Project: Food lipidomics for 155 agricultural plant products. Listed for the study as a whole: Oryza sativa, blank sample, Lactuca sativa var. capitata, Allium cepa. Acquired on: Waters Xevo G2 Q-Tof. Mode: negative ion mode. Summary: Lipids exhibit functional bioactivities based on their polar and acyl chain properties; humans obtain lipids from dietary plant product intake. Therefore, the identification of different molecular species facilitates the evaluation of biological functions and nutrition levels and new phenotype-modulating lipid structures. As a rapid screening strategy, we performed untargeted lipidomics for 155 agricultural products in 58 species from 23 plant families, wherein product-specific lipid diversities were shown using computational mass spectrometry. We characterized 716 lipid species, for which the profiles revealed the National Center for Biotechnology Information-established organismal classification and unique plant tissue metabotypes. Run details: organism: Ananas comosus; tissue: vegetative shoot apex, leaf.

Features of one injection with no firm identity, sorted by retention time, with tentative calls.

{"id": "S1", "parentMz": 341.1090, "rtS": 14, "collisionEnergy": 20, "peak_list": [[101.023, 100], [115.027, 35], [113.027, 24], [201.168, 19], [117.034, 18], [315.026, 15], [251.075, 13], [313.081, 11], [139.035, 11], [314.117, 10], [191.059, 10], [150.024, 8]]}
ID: Likely formula C12H22O11 ([M-H]-, ion C12H21O11-). (p = 0.70).
Fragment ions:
  313.081: C10H17O11- (C2H4 lost)
  117.034: C8H5O-
  101.023: C4H5O3-

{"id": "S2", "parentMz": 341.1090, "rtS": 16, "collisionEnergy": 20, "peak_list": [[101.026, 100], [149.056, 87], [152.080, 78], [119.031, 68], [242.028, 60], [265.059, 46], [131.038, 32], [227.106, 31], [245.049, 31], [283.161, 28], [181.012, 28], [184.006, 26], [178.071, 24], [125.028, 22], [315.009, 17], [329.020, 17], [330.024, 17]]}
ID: Tentative composition C12H21O11-. A better scan would help confirm this. Much of the strong signal is not assigned to this ion.

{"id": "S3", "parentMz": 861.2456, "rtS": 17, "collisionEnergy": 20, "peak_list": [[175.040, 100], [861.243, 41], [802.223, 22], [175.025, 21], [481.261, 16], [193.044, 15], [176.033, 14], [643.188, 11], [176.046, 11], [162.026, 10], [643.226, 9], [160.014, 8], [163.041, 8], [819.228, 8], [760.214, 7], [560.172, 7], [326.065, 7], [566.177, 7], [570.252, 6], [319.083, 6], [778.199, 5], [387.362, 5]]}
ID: [M-H]- of C40H46O21; probably COc1cc(C=CC(=O)OCC2OC(COC(C)=O)(OC3OC(COC(C)=O)C(OC(C)=O)C(O)C3OC(C)=O)C(OC(=O)C=Cc3ccc(O)c(OC)c3)C2O)ccc1O or a near isomer. (p = 0.74).
Fragment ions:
  861.243: C40H45O21- precursor
  643.226: C29H39O16-
  643.188: C28H35O17-
  481.261: C29H37O6-
  319.083: C16H15O7-
  175.040: C10H7O3-
  175.025: C6H7O6-
  163.041: C9H7O3-
Candidates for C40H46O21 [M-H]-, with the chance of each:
  COc1cc(C=CC(=O)OCC2OC(COC(C)=O)(OC3OC(COC(C)=O)C(OC(C)=O)C(O)C3OC(C)=O)C(OC(=O)C=Cc3ccc(O)c(OC)c3)C2O)ccc1O 44%
  COc1cc(C=CC(=O)OCC2OC(COC(C)=O)(OC3OC(COC(C)=O)C(O)C(OC(C)=O)C3OC(C)=O)C(OC(=O)C=Cc3ccc(O)c(OC)c3)C2O)ccc1O 19%
  COc1cc(C=CC(=O)OCC2OC(COC(C)=O)(OC3OC(COC(C)=O)C(OC(C)=O)C(OC(C)=O)C3O)C(OC(=O)C=Cc3ccc(O)c(OC)c3)C2O)ccc1O 6%
  not listed 31%

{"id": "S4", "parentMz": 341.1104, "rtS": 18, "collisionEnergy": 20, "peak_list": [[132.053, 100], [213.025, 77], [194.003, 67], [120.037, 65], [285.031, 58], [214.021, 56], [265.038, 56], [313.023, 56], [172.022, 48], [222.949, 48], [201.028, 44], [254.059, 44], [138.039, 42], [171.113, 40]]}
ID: Tentative composition C12H21O11-. A better scan would help confirm this. Much of the strong signal is not assigned to this ion.

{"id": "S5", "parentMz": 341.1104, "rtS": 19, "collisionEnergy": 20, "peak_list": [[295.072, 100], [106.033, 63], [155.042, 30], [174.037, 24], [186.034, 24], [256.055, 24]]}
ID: Tentative composition C12H21O11-. A better scan would help confirm this. Much of the strong signal is not assigned to this ion.

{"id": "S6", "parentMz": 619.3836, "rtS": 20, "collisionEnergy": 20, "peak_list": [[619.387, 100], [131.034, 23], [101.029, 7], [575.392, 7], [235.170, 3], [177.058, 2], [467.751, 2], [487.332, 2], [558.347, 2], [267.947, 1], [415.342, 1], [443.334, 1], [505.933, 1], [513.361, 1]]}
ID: Likely formula C35H56O9 ([M-H]-, ion C35H55O9-). A better scan would help confirm this. (p = 0.71).
Fragment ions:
  619.387: C35H55O9- precursor
  575.392: C34H55O7- (CO2 lost)
  513.361: C32H49O5- (C3H6O4 lost)
  487.332: C26H47O8- (C9H8O lost)
  443.334: C32H43O- (C3H12O8 lost)
  415.342: C24H47O5-
  235.170: C15H23O2-
  131.034: C5H7O4-
Candidates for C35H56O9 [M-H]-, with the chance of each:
  CC(=CCCC(C)C1CC(O)C2(C)C3CCC4C(C)(C)C(OC5OCC(O)C(O)C5O)CCC45CC35CC(O)C12C)C(=O)O 9%
  Cimigenol 3-O-xylopyranoside, CC1CC2OC3(OC2C(C)(C)O)C1C1(C)CCC24CC25CCC(OC2OCC(O)C(O)C2O)C(C)(C)C5CCC4C1(C)C3O 3%
  not listed 88%

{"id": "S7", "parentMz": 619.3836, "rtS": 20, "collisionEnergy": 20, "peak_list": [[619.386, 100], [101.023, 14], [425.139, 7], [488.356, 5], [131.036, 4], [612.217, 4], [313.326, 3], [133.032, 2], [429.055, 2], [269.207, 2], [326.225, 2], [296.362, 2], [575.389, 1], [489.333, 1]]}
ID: Tentative composition C35H55O9-. A better scan would help confirm this. (p = 0.84).
Fragment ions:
  619.386: C35H55O9- precursor
  131.036: C5H7O4-
  101.023: C4H5O3-

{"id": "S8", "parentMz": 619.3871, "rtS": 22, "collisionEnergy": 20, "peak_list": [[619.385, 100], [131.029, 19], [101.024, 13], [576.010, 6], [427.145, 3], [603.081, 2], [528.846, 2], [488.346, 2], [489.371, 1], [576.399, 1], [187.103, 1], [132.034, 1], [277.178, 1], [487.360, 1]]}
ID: Tentative composition C35H55O9-. A better scan would help confirm this.

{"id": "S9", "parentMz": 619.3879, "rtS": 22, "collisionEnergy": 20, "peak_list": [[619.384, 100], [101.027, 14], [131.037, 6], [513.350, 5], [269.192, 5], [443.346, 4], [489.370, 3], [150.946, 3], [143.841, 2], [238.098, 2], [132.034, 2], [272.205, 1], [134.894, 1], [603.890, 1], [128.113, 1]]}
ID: The ion is C35H55O9-. A better scan would help confirm this.

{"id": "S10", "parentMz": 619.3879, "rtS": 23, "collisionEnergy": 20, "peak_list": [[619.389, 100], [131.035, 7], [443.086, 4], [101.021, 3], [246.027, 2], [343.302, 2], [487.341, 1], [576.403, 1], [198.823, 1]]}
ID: Likely formula C35H56O9 ([M-H]-, ion C35H55O9-).

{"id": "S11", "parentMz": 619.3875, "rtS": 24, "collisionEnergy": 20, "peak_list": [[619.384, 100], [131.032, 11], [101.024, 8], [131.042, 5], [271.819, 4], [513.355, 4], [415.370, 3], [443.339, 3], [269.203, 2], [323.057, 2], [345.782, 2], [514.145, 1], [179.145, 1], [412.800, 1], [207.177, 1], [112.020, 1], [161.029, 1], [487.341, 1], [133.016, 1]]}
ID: Tentative composition C35H55O9-.

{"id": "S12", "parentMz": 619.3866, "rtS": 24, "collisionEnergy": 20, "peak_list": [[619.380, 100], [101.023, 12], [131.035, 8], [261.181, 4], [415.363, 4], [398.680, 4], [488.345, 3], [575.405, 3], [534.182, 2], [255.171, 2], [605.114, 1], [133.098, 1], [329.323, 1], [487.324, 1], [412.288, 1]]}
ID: The ion is C35H55O9-. A better scan would help confirm this.

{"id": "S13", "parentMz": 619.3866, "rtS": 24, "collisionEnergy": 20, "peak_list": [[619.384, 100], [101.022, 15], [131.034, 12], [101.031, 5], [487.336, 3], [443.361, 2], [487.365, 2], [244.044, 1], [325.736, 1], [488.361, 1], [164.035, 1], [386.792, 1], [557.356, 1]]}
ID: [M-H]- of C35H56O9; probably CC(=CCCC(C)C1CC(O)C2(C)C3CCC4C(C)(C)C(OC5OCC(O)C(O)C5O)CCC45CC35CC(O)C12C)C(=O)O or a near isomer.

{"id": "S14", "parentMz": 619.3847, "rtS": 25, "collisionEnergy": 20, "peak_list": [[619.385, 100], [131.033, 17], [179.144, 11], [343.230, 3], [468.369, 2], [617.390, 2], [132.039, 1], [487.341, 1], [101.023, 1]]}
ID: Tentative composition C35H55O9-.

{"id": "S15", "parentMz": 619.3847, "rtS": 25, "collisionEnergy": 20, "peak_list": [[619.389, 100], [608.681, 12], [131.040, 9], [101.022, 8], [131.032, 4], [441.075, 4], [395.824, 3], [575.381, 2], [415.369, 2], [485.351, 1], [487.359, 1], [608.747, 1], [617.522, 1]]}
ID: The ion is C35H55O9-. A better scan would help confirm this.

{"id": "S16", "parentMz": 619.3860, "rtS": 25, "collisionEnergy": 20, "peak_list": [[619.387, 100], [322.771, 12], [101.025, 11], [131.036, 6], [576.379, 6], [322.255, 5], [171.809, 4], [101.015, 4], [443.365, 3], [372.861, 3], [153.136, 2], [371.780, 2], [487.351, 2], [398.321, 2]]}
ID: Tentative composition C35H55O9-.

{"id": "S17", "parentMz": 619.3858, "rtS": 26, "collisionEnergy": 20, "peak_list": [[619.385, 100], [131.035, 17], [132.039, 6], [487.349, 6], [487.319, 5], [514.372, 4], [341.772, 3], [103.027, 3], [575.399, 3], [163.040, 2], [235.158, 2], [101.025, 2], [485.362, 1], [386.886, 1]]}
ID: Likely formula C35H56O9 ([M-H]-, ion C35H55O9-). (p = 0.75).
Fragment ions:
  619.385: C35H55O9- precursor
  575.399: C34H55O7- (CO2 lost)
  487.319: C33H43O3- (C2H12O6 lost)
  485.362: C31H49O4- (C4H6O5 lost)
  163.040: C9H7O3-
  131.035: C5H7O4-
  101.025: C4H5O3-
Candidates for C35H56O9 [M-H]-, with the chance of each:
  CC(=CCCC(C)C1CC(O)C2(C)C3CCC4C(C)(C)C(OC5OCC(O)C(O)C5O)CCC45CC35CC(O)C12C)C(=O)O 10%
  not listed 90%

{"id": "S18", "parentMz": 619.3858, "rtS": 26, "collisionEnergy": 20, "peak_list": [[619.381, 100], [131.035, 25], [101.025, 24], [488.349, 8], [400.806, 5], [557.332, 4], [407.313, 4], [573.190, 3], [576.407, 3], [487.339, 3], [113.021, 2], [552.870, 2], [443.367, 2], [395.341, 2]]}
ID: [M-H]- of C35H56O9; probably CC(=CCCC(C)C1CC(O)C2(C)C3CCC4C(C)(C)C(OC5OCC(O)C(O)C5O)CCC45CC35CC(O)C12C)C(=O)O or a near isomer. (p = 0.71).
Fragment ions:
  619.381: C35H55O9- precursor
  487.339: C30H47O5- (C5H8O4 lost)
  443.367: C33H47- (C2H8O9 lost)
  131.035: C5H7O4-
  101.025: C4H5O3-
Candidates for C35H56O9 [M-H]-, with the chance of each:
  CC(=CCCC(C)C1CC(O)C2(C)C3CCC4C(C)(C)C(OC5OCC(O)C(O)C5O)CCC45CC35CC(O)C12C)C(=O)O 71%
  not listed 29%

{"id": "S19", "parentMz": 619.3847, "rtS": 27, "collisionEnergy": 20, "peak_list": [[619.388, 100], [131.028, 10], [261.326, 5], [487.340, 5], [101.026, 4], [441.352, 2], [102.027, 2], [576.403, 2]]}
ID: The ion is C35H55O9-. A better scan would help confirm this.

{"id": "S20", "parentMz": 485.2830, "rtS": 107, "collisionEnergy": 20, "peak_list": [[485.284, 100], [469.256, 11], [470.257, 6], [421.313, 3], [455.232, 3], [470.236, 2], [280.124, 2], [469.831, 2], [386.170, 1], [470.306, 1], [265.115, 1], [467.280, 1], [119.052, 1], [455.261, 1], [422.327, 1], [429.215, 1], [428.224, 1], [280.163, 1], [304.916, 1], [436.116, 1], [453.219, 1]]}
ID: Tentatively CC(C)(C)c1cc2c(c(C(C)(C)C)c1)OP(=O)(O)Oc1c(cc(C(C)(C)C)cc1C(C)(C)C)C2 (C29H43O4P, [M-H]-). A better scan would help confirm this. (p = 0.58).
Fragment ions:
  485.284: C29H42O4P- precursor
  469.256: C28H38O4P- (CH4 lost)
  455.232: C27H36O4P- (C2H6 lost)
  119.052: C8H7O-
Candidates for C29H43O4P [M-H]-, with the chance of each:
  CC(C)(C)c1cc2c(c(C(C)(C)C)c1)OP(=O)(O)Oc1c(cc(C(C)(C)C)cc1C(C)(C)C)C2 58%
  not listed 42%

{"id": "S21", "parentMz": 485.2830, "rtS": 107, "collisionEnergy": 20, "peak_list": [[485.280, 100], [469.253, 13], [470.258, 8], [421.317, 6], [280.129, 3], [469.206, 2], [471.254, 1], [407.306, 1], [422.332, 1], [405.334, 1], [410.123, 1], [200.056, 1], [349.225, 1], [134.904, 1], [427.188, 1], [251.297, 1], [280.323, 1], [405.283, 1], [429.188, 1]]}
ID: Tentatively CC(C)(C)c1cc2c(c(C(C)(C)C)c1)OP(=O)(O)Oc1c(cc(C(C)(C)C)cc1C(C)(C)C)C2 (C29H43O4P, [M-H]-). A better scan would help confirm this. (p = 0.58).
Fragment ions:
  485.280: C29H42O4P- precursor
  469.253: C28H38O4P- (CH4 lost)
Candidates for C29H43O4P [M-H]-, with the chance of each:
  CC(C)(C)c1cc2c(c(C(C)(C)C)c1)OP(=O)(O)Oc1c(cc(C(C)(C)C)cc1C(C)(C)C)C2 58%
  not listed 42%

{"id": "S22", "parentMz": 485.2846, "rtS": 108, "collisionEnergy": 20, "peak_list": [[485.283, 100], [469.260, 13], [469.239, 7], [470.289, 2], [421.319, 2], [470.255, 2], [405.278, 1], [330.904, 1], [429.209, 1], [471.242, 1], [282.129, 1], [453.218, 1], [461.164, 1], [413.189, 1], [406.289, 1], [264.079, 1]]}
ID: Tentative composition C29H42O4P-. A better scan would help confirm this.
